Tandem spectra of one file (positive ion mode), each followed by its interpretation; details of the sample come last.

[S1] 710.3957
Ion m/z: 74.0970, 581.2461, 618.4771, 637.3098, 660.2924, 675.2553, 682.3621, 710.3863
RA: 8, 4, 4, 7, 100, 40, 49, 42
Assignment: Neutral losses: C2H4 to 682.3621. Low-mass fragments fit 74.0970 C4H12N+. RT 2.6 min.

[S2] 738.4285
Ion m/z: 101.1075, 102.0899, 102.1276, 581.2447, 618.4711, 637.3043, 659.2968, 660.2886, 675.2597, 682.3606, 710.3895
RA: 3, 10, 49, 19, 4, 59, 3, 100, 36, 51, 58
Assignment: Neutral losses: C4H8 to 682.3606. Low-mass fragments fit 102.1276 C6H16N+. RT 2.6 min.

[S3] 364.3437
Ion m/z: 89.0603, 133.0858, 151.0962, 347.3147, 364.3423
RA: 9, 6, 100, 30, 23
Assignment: Likely 2-[2-(2-tetradecoxyethoxy)ethoxy]ethanol, CCCCCCCCCCCCCCOCCOCCOCCO or a close isomer (C20H42O4, [M+NH4]+). Class: Organooxygen compounds. (p = 0.72). RT 2.7 min.
Chance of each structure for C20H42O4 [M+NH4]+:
  2-[2-(2-tetradecoxyethoxy)ethoxy]ethanol, CCCCCCCCCCCCCCOCCOCCOCCO 0.72
  something else 0.28
Assigned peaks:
  151.0962 C6H15O4+
  347.3147 C20H43O4+ (loss of NH3)
  364.3423 C20H46NO4+ (precursor)

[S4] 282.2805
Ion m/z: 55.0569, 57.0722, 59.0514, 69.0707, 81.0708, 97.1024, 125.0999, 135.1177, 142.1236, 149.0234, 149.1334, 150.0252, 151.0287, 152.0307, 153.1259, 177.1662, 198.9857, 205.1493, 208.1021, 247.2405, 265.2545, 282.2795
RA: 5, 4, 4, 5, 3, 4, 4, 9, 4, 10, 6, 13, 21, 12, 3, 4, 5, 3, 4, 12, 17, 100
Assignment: Best ion formula, uncertain: C18H36NO+. RT 2.7 min.

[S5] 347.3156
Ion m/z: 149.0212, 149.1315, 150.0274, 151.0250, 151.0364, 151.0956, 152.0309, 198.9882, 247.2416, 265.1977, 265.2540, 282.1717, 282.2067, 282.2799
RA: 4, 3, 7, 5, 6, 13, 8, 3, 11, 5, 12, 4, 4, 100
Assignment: Best ion formula, uncertain: C20H43O4+. This scan alone may not settle the call. Some main peaks are unassigned, so the spectrum may be mixed. RT 2.7 min.

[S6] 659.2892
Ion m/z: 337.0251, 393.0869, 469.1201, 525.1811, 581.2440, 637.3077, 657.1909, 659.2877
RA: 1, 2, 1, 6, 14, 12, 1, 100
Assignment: Best ion formula, uncertain: C33H50NaO8P2+. (p = 0.66). RT 2.7 min.
Chance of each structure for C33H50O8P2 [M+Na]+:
  CC(C)(C)c1ccc(OP2(=O)OCC3(CO2)COP(=O)(Oc2ccc(C(C)(C)C)cc2C(C)(C)C)OC3)c(C(C)(C)C)c1 0.48
  something else 0.52
Assigned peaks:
  469.1201 C21H27O8P2+
  525.1811 C25H35O8P2+
  581.2440 C29H43O8P2+ (loss of C4H7Na)
  659.2877 C33H50NaO8P2+ (precursor)

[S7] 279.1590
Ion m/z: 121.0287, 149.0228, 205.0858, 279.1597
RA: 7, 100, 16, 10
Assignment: Tentatively Dibutyl phthalate, CCCCOC(=O)c1ccccc1C(=O)OCCCC or a related isomer (C16H22O4, [M+H]+). Class: Benzene and substituted derivatives. (p = 0.52). RT 2.8 min.
Chance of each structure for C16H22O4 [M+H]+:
  Dibutyl phthalate, CCCCOC(=O)c1ccccc1C(=O)OCCCC 0.36
  Octyl hydrogen phthalate, CCCCCCCCOC(=O)c1ccccc1C(=O)O 0.11
  Butyl isobutyl phthalate, CCCCOC(=O)c1ccccc1C(=O)OCC(C)C 0.10
  Diisobutyl phthalate, CC(C)COC(=O)c1ccccc1C(=O)OCC(C)C 0.08
  something else 0.35
Assigned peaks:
  121.0287 C7H5O2+
  149.0228 C8H5O3+
  205.0858 C12H13O3+ (loss of C4H10O)
  279.1597 C16H23O4+ (precursor)

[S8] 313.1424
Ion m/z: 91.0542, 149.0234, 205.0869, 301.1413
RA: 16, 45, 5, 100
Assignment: Likely Benzyl butyl phthalate, CCCCOC(=O)c1ccccc1C(=O)OCc1ccccc1 or a close isomer (C19H20O4, [M+H]+). (p = 0.84). RT 2.8 min.
Chance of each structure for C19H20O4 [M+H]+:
  Benzyl butyl phthalate, CCCCOC(=O)c1ccccc1C(=O)OCc1ccccc1 0.43
  something else 0.57
Assigned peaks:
  91.0542 C7H7+
  149.0234 C8H5O3+
  205.0869 C12H13O3+

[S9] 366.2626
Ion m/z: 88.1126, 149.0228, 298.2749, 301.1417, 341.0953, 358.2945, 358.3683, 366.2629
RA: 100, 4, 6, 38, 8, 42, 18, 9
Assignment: Best ion formula, uncertain: C21H36NO4+. This scan alone may not settle the call. (p = 0.76). RT 2.8 min.
Assigned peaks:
  88.1126 C5H14N+
  366.2629 C21H36NO4+ (precursor)

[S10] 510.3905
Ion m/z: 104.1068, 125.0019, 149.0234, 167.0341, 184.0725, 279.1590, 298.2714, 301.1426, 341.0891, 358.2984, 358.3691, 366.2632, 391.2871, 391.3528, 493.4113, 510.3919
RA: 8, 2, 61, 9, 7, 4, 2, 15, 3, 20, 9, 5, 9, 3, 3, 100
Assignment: Best ion formula, uncertain: C26H57NO6P+. This scan alone may not settle the call. RT 2.8 min.

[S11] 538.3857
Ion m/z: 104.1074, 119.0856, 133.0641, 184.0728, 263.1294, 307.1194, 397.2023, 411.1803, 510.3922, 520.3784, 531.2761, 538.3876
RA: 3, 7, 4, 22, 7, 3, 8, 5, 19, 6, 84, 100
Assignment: The ion is C27H57NO7P+. RT 2.8 min.

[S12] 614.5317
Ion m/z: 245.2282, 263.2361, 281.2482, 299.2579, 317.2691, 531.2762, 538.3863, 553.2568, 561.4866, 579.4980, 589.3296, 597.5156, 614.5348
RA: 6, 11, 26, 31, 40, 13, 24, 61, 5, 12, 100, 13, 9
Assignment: Best ion formula, uncertain: C36H72NO6+. This scan alone may not settle the call. Some main peaks are unassigned, so the spectrum may be mixed. RT 2.8 min.

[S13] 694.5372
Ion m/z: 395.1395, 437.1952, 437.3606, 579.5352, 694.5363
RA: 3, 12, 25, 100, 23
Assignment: The ion is C37H77NO8P+. RT 2.9 min.

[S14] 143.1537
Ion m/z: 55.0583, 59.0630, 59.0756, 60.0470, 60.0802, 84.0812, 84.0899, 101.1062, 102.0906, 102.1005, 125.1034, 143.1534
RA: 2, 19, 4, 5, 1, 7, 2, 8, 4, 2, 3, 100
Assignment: C8H19N2+; most likely C8H18N2 as [M+H]+. No structure assigned. RT 2.9 min.

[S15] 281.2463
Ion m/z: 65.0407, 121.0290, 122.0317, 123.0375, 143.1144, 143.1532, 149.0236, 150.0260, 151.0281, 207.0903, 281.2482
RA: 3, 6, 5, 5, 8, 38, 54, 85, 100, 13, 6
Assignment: Best ion formula, uncertain: C18H33O2+. Possibly formed in the source. Some main peaks are unassigned, so the spectrum may be mixed. RT 2.9 min.

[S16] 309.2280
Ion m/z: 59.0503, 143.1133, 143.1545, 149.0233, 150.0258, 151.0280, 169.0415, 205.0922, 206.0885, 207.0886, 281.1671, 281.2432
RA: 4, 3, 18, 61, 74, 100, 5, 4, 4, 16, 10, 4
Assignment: Best ion formula, uncertain: C15H33O6+. The call may need more than this one scan. Some main peaks are unassigned, so the spectrum may be mixed. RT 2.9 min.

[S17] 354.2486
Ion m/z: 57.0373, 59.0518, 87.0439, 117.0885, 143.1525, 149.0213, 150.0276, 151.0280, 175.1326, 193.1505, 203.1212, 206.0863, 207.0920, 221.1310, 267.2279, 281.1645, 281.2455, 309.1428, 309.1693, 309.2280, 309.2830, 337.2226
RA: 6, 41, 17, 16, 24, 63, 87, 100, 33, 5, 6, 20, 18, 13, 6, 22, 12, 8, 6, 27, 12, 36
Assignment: Best ion formula, uncertain: C16H36NO7+. The call may need more than this one scan. Some main peaks are unassigned, so the spectrum may be mixed. RT 2.9 min.

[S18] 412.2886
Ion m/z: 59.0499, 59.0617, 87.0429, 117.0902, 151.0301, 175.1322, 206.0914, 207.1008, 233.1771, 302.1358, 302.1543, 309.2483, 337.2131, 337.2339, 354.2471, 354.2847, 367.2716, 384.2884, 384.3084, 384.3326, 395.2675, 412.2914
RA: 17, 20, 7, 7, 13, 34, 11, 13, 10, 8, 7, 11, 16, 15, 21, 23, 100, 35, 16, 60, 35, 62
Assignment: Low-mass fragments fit 87.0429 C4H7O2+, 59.0499 C3H7O+. RT 2.9 min.

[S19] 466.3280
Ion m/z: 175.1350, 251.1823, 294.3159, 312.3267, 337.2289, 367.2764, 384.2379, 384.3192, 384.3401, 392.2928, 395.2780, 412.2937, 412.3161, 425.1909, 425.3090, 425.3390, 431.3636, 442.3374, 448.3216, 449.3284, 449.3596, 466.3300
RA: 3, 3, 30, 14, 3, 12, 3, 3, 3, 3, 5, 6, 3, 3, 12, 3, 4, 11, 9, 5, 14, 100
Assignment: Best ion formula, uncertain: C23H49NO6P+. Class: Glycerophospholipids. (p = 0.67). RT 2.9 min.
Assigned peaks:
  175.1350 C12H17N+•
  294.3159 C20H40N+
  312.3267 C20H42NO+
  392.2928 C20H43NO4P+ (loss of C3H6O2)
  412.3161 C20H47NO5P+ (loss of C3H2O)
  466.3300 C23H49NO6P+ (precursor)

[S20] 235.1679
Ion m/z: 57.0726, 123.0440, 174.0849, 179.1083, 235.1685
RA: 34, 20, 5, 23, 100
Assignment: C15H23O2+; most likely C15H22O2 as [M+H]+. No structure assigned. RT 2.9 min.

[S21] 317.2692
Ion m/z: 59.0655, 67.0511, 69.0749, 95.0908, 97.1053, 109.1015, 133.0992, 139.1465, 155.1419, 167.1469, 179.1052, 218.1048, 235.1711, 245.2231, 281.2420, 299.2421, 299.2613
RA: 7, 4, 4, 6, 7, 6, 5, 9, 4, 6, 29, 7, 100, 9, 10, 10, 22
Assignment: Best ion formula, uncertain: C18H37O4+. Some main peaks are unassigned, so the spectrum may be mixed. RT 2.9 min.

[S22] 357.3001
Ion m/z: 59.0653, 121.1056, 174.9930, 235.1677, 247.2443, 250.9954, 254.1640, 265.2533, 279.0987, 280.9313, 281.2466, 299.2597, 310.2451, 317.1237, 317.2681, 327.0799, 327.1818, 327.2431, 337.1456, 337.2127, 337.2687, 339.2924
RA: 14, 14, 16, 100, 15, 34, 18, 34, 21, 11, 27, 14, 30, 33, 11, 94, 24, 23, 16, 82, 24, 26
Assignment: Best ion formula, uncertain: C21H41O4+. Some main peaks are unassigned, so the spectrum may be mixed. RT 2.9 min.

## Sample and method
Sample: run type: pooled QC; method: QTOF positive mode
Project: Metabolomics Workbench ST000681 - GNPS - Retinal tissue knockout to study efflux of cholesterol (AGCA1/G1 double KO - TY and LysM cre)
Keywords: Metabolomics Workbench, ST000681, MS analysis
